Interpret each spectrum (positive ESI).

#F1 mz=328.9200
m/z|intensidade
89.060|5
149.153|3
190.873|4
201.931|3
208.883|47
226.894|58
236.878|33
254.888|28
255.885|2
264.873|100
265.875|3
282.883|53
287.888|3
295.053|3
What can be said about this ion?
Reads as inorganic or metal-containing ion. Estimated probability 0.80. RT = 190 s

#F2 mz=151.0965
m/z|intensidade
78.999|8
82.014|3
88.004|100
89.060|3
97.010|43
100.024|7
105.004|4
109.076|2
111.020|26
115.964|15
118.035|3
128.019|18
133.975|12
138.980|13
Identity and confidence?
Ion formula C6H15O4+; adduct and structure open. Some main peaks are unassigned, so the spectrum may be mixed. RT = 192 s

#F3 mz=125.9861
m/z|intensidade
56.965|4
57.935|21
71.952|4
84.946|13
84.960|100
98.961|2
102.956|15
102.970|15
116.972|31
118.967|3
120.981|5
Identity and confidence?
Reads as inorganic or metal-containing ion. Estimated probability 0.80. RT = 198 s

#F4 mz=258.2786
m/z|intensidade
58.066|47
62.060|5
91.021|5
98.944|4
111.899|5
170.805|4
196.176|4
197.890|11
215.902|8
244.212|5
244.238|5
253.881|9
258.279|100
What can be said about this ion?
Tentative composition C16H36NO+. Estimated probability 0.64. RT = 198 s.
Peaks: m/z 58.066 C3H8N+ | m/z 62.060 C2H8NO+ | m/z 258.279 C16H36NO+ (precursor)

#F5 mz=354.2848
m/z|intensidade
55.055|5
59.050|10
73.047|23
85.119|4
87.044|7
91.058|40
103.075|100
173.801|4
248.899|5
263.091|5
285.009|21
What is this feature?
C17H40NO6+; most likely C17H36O6 as [M+NH4]+. No structure assigned. Likely class: Organooxygen compounds. Estimated probability 0.73. RT = 203 s.
Possible structures for C17H36O6 [M+NH4]+ (probability): CCCCOCCOCCOCOCCOCCOCCCC, p=21% | CCCCCCOCCOCCOCCOCCOCCOC, p=7% | something else, p=72%
Peaks: m/z 55.055 C4H7+ | m/z 59.050 C3H7O+ | m/z 87.044 C4H7O2+ | m/z 103.075 C5H11O2+

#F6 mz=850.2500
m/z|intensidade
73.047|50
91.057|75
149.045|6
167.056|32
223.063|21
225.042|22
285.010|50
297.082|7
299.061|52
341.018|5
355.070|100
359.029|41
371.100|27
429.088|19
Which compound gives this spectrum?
Reads as siloxane background ion. Estimated probability 0.95. RT = 203 s

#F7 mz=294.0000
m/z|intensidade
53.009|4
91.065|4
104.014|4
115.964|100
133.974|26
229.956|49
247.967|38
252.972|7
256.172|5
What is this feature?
Reads as inorganic or metal-containing ion. Estimated probability 0.80. RT = 208 s

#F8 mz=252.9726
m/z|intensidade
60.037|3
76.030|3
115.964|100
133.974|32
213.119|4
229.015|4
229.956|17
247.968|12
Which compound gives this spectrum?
Reads as inorganic or metal-containing ion. Estimated probability 0.80. RT = 208 s

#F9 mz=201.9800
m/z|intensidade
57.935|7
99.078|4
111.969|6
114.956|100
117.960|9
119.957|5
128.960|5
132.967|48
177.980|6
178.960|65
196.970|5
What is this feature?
Reads as inorganic or metal-containing ion. Estimated probability 0.80. RT = 216 s

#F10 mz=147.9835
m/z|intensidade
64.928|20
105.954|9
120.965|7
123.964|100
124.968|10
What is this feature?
Reads as inorganic or metal-containing ion. Estimated probability 0.80. RT = 218 s

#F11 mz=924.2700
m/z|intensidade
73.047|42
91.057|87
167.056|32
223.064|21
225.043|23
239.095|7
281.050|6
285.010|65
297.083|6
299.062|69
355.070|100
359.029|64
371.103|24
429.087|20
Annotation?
Reads as siloxane background ion. Estimated probability 0.95. RT = 224 s

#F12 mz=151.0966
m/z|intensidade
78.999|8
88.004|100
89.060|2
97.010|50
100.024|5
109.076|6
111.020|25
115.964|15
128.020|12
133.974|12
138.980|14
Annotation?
Ion formula C6H15O4+; adduct and structure open. Some main peaks are unassigned, so the spectrum may be mixed. RT = 226 s

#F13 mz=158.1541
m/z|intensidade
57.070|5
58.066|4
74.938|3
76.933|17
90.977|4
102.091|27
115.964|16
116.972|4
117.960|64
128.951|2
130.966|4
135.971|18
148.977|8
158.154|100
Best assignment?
Tentative composition C9H20NO+. RT = 233 s

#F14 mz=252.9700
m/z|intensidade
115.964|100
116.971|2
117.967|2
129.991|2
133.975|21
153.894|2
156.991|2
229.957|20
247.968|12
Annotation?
Reads as inorganic or metal-containing ion. Estimated probability 0.80. RT = 238 s

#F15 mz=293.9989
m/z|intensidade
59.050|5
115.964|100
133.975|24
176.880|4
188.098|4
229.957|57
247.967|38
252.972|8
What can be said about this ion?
Reads as inorganic or metal-containing ion. Estimated probability 0.80. RT = 238 s

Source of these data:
Instrument: Q Exactive
This injection: run type: blank
Data set: ABX 3D Mouse Plates 22-28
MassIVE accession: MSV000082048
